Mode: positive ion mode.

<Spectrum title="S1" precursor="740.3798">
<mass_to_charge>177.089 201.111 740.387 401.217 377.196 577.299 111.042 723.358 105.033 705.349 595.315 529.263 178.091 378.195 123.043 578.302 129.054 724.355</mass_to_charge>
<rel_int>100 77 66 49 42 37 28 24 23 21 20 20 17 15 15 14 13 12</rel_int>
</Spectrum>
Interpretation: C37H58NO14+; most likely C37H54O14 as [M+NH4]+. No structure assigned. This scan alone may not settle the call. It comes off at 383 s.
Assigned peaks: 105.033: C7H5O+ | 111.042: C6H7O2+ | 123.043: C7H7O2+ | 129.054: C6H9O3+ | 177.089: C11H13O2+ | 201.111: C10H17O4+ | 377.196: C21H29O6+ | 401.217: C20H33O8+ | 529.263: C26H41O11+ | 577.299: C31H45O10+ | 705.349: C37H53O13+ | 723.358: C37H55O14+ | 724.355: C36H54NO14+ | 740.387: C37H58NO14+ precursor

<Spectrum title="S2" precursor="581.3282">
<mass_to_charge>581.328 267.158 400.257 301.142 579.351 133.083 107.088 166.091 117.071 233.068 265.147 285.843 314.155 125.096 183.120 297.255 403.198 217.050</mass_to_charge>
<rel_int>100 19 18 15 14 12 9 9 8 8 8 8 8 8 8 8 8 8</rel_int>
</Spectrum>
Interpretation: Best ion formula, uncertain: C29H50NaO10+. Another ion of the same compound would help confirm this. It comes off at 380 s.

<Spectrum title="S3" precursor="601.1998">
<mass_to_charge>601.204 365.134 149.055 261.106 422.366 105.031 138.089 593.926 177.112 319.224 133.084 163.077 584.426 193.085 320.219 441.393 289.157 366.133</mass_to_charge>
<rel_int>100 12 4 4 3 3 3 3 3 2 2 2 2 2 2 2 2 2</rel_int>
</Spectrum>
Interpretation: Best ion formula, uncertain: C32H34NaO10+. Another ion of the same compound would help confirm this. It comes off at 384 s.

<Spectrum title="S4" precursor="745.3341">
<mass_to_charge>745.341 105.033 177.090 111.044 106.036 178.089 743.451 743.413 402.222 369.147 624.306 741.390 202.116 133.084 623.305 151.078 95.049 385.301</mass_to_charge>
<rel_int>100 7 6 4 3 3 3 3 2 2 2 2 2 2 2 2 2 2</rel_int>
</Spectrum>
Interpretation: C37H54NaO14+; most likely C37H54O14 as [M+Na]+. No structure assigned. Another ion of the same compound would help confirm this. It comes off at 382 s.
Assigned peaks: 95.049: C6H7O+ | 105.033: C7H5O+ | 111.044: C6H7O2+ | 133.084: C6H13O3+ | 177.090: C11H13O2+ | 745.341: C37H54NaO14+ precursor

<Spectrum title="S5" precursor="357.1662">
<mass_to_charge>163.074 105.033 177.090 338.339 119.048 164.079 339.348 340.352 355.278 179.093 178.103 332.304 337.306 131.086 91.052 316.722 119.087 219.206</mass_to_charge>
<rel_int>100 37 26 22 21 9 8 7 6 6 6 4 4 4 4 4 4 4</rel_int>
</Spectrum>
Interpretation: C21H25O5+; most likely C21H24O5 as [M+H]+. No structure assigned. This scan alone may not settle the call. It comes off at 383 s.
Assigned peaks: 105.033: C7H5O+ | 119.048: C8H7O+ | 131.086: C10H11+ | 163.074: C10H11O2+ | 177.090: C11H13O2+

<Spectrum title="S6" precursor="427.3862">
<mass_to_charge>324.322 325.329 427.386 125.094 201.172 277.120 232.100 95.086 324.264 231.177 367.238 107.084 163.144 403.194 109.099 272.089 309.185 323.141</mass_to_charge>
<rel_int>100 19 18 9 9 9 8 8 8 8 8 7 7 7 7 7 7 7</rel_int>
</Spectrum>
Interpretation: [M+H]+ of C25H50N2O3; a weak lead is carboxymethyl-dimethyl-[3-(octadecanoylamino)propyl]azanium, CCCCCCCCCCCCCCCCCC(=O)NCCC[N+](C)(C)CC(=O)[O-] or something close to it. This scan alone may not settle the call. It comes off at 381 s.
Possible structures for C25H50N2O3 [M+H]+ (probability): carboxymethyl-dimethyl-[3-(octadecanoylamino)propyl]azanium, CCCCCCCCCCCCCCCCCC(=O)NCCC[N+](C)(C)CC(=O)[O-] (0.55) | CC(C)CCCCCCCCCCCCCCC(=O)NCCC[N+](C)(C)CC(=O)[O-] (0.04) | not listed (0.41)
Assigned peaks: 95.086: C7H11+ | 107.084: C8H11+ | 109.099: C8H13+ | 125.094: C8H13O+ | 163.144: C7H19N2O2+ | 324.322: C21H42NO+ | 427.386: C25H51N2O3+ precursor

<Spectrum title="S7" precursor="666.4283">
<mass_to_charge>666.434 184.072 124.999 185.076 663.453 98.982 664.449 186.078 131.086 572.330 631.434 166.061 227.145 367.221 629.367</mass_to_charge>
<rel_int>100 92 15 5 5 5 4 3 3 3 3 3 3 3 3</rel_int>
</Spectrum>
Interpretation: Best ion formula, uncertain: C33H65NO10P+. It comes off at 384 s.
Assigned peaks: 98.982: H4O4P+ | 124.999: C2H6O4P+ | 666.434: C33H65NO10P+ precursor

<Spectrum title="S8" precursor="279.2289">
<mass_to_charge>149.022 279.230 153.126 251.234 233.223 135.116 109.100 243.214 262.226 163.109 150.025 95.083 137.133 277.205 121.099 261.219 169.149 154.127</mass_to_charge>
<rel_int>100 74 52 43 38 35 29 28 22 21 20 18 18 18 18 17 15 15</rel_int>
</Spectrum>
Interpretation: Best ion formula, uncertain: C18H31O2+. This scan alone may not settle the call. It comes off at 384 s.
Assigned peaks: 109.100: C8H13+ | 121.099: C9H13+ | 135.116: C10H15+ | 137.133: C10H17+ | 153.126: C10H17O+ | 163.109: C11H15O+ | 233.223: C17H29+ | 251.234: C17H31O+ | 261.219: C18H29O+ | 279.230: C18H31O2+ precursor

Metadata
Organism or sample type: Homo sapiens
Mass spectrometer: maXis
Sample: material: skin swab
Data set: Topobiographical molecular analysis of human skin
